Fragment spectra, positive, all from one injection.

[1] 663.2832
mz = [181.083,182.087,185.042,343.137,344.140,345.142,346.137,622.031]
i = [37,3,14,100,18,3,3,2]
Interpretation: Tentative formulas, best first: C33H44N4NaO7S+ 0.09. It comes off at 125 s.

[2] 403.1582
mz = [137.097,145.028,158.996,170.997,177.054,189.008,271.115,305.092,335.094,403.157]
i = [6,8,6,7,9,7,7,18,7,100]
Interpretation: Losses from the precursor: C5H8 to 335.094, C5H8O4 to 271.115. It comes off at 165 s.

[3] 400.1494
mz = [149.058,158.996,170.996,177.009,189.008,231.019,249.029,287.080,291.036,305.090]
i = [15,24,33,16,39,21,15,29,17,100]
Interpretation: No annotation. It comes off at 166 s.

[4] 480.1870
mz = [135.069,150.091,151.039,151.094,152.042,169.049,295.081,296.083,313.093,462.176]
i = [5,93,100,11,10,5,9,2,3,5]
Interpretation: Likely formula C23H29NO10 ([M+H]+, ion C23H30NO10+). It comes off at 182 s.
Ranked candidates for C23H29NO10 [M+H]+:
- CNCC(O)c1ccc(OC2OC(COC(=O)c3ccc(O)c(OC)c3)C(O)C(O)C2O)cc1 (in silico) (0.13)
- none of these (0.87)

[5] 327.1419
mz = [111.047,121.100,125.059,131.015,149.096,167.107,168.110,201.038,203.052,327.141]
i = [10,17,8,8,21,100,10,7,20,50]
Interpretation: By mass alone: 125.059 C7H9O2+. Tentative formulas, best first: C14H24NaO7+ 0.21. It comes off at 185 s.

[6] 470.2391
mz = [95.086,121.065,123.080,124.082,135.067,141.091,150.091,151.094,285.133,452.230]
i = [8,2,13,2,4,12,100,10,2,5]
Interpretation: By mass alone: 150.091 C9H12NO+, 141.091 C8H13O2+, 123.080 C8H11O+, 95.086 C7H11+. It comes off at 195 s.

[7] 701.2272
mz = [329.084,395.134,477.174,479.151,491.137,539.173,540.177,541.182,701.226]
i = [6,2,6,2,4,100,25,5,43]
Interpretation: Losses from the precursor: C6H10O5 to 539.173. Main product ions: 491.137 C18H28NaO14+, 329.084 C12H18NaO9+. Likely formula C29H42O18 ([M+Na]+, ion C29H42NaO18+). It comes off at 198 s.

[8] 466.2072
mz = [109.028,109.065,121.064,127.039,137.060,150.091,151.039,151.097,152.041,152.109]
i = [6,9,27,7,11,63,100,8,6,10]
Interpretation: Tentative composition C23H32NO9+. It comes off at 201 s.

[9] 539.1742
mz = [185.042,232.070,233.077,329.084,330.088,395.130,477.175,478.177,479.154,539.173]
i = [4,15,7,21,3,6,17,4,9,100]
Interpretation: Tentatively COc1cc(C=CCO)cc(OC)c1OC1OC(COC(=O)CC(C)(O)CC(=O)O)C(O)C(O)C1O or a related isomer (C23H32O13, [M+Na]+). Class: Saccharolipids. It comes off at 206 s.
Ranked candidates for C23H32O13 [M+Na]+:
- COc1cc(C=CCO)cc(OC)c1OC1OC(COC(=O)CC(C)(O)CC(=O)O)C(O)C(O)C1O (0.56)
- none of these (0.44)

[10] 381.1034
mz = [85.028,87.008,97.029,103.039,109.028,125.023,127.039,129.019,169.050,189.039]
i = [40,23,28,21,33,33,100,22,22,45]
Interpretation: Likely formula C14H20O12 ([M+H]+, ion C14H21O12+). It comes off at 213 s.

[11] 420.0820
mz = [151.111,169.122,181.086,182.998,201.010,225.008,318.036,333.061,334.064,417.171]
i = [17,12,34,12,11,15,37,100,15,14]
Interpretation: By mass alone: 169.122 C10H17O2+, 151.111 C10H15O+. It comes off at 227 s.

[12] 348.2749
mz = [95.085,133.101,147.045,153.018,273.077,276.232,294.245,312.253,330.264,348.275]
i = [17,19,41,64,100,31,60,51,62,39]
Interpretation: Losses from the precursor: H2O to 330.264, 2 H2O to 312.253. Tentative composition C18H38NO5+. It comes off at 237 s.

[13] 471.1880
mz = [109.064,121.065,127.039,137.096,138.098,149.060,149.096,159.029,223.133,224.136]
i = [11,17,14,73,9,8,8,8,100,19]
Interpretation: Tentative composition C22H31O11+. It comes off at 238 s.

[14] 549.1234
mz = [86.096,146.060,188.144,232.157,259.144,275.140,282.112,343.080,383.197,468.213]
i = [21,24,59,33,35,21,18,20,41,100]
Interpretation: By mass alone: 86.096 C5H12N+. Often a marker: 86.096 (leucine or isoleucine immonium); isomers are possible. It comes off at 244 s.

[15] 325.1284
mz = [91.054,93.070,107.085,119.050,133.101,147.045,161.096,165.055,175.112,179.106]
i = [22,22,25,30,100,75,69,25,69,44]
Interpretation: Likely formula C16H20O7 ([M+H]+, ion C16H21O7+). It comes off at 250 s.

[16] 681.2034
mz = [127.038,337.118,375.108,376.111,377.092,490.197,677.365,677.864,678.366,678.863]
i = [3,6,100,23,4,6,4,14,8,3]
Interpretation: Likely formula C31H36O17 ([M+H]+, ion C31H37O17+). It comes off at 265 s.

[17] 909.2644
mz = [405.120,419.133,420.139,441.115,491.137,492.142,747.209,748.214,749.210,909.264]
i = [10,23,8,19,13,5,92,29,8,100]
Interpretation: Losses from the precursor: C6H10O5 to 747.209. Tentatively COc1ccc(-c2oc3c(OC)c(OC)c(OC)c(OC)c3c(=O)c2OC2OC(COC(=O)CC(C)(O)CC(=O)OC3OC(CO)C(O)C(O)C3O)C(O)C(O)C2O)cc1OC or a related isomer (C39H50O23, [M+Na]+). It comes off at 283 s.
Ranked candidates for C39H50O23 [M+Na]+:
- COc1ccc(-c2oc3c(OC)c(OC)c(OC)c(OC)c3c(=O)c2OC2OC(COC(=O)CC(C)(O)CC(=O)OC3OC(CO)C(O)C(O)C3O)C(O)C(O)C2O)cc1OC (0.19)
- none of these (0.81)

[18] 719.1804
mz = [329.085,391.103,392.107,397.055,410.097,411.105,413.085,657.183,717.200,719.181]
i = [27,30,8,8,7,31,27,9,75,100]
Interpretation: Composition C31H36NaO18+; not identified further. It comes off at 285 s.

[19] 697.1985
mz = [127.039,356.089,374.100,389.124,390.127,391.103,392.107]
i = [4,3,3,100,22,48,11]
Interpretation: Main product ions: 391.103 C19H19O9+, 389.124 C20H21O8+. Tentatively COc1cc(-c2oc3c(OC)c(O)c(OC)c(OC)c3c(=O)c2OC2OC(COC(=O)CC(C)(O)CC(=O)O)C(O)C(O)C2O)ccc1O or a related isomer (C31H36O18, [M+H]+). It comes off at 286 s.
Ranked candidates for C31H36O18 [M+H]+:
- COc1cc(-c2oc3c(OC)c(O)c(OC)c(OC)c3c(=O)c2OC2OC(COC(=O)CC(C)(O)CC(=O)O)C(O)C(O)C2O)ccc1O (0.17)
- none of these (0.83)

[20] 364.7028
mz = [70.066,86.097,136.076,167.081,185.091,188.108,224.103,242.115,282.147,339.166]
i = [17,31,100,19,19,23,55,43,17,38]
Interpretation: By mass alone: 86.097 C5H12N+. Often a marker: 86.097 (leucine or isoleucine immonium); isomers are possible. It comes off at 290 s.

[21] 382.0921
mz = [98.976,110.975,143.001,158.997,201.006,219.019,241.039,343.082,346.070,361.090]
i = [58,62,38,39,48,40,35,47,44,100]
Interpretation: Losses from the precursor: 2 H2O to 346.070. It comes off at 298 s.

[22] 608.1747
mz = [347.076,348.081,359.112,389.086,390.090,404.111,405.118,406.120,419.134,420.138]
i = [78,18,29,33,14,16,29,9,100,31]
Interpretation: Tentative formulas, best first: C29H31NNaO12+ 0.14. It comes off at 316 s.

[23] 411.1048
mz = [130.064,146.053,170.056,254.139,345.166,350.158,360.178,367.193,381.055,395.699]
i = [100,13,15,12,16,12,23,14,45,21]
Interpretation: Composition C20H20NaO8+; not identified further. This scan alone may not settle the call. It comes off at 321 s.

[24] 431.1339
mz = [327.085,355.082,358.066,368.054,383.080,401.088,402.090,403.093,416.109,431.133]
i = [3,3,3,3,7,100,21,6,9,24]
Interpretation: Likely formula C22H22O9 ([M+H]+, ion C22H23O9+). It comes off at 335 s.

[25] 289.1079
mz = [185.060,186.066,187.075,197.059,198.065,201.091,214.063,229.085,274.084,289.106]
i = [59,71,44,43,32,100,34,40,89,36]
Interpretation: Likely formula C16H16O5 ([M+H]+, ion C16H17O5+). It comes off at 337 s.

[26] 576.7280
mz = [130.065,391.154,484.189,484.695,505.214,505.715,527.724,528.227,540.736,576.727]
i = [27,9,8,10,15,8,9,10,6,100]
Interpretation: By mass alone: 130.065 C9H8N+. Often a marker: 130.065 (indole methylene); isomers are possible. It comes off at 340 s.

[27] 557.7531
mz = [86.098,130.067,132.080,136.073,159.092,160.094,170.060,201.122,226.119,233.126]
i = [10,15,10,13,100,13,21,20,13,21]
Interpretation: By mass alone: 159.092 C10H11N2+, 132.080 C9H10N+. Often a marker: 159.092 (tryptophan immonium); isomers are possible. It comes off at 341 s.

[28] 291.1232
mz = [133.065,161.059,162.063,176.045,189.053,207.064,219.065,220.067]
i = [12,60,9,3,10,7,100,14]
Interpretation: Likely formula C16H18O5 ([M+H]+, ion C16H19O5+). Class: Coumarins and derivatives. It comes off at 345 s.
Ranked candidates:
- Isosibiricin, COc1cc(OC)c2ccc(=O)oc2c1CC(=O)C(C)C as [M+H]+ (0.20)
- Sibiricin, COc1cc(OC)c2ccc(=O)oc2c1CC1OC1(C)C as [M+H]+ (0.04)
- Isomexoticin, COc1cc(OC)c2ccc(=O)oc2c1CC(O)C(C)(C)O as [M+H-H2O]+ (0.03)
- none of these (0.73)

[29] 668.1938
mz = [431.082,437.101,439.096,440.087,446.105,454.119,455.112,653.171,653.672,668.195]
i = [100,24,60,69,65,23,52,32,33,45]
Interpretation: Tentative formulas, best first: C28H34N3O16+ 0.43. It comes off at 358 s.

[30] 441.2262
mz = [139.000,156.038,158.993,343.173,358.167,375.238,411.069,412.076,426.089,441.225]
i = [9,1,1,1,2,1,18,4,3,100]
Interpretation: Tentative composition C24H34NaO6+. This ion alone may not settle the call. It comes off at 366 s.

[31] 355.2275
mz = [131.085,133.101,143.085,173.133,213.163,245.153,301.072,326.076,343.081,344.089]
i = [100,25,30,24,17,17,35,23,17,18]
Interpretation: By mass alone: 173.133 C13H17+, 143.085 C11H11+, 133.101 C10H13+, 131.085 C10H11+. It comes off at 371 s.

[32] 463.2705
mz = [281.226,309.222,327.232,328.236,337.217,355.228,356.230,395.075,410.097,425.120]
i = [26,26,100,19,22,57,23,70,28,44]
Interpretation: No confident match or formula. It comes off at 377 s.

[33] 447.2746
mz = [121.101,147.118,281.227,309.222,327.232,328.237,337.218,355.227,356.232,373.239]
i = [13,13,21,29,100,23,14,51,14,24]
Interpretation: Tentative composition C26H39O6+. It comes off at 409 s.
Ranked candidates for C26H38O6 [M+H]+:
- CCOC(=O)C1C2CC3C4(C)CCCC(C)(C(=O)O)C4CCC3(C=C2C(C)C)C1C(=O)O (0.26)
- none of these (0.74)

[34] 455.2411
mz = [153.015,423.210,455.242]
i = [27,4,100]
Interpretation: Likely formula C25H36O6 ([M+Na]+, ion C25H36NaO6+). Class: Prenol lipids. This scan alone may not settle the call. It comes off at 410 s.

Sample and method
Source given for the study: food metagenome
Instrument: maXis
Study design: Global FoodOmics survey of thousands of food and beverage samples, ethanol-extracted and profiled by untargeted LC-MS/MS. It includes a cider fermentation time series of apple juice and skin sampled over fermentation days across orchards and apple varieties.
Extract: ethanol-water
Method: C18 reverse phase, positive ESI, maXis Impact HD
Material: food
Project: GFOP - Food - Plate1-26;28
Keywords: Food, Global FoodOmics, GFOP, Beverage
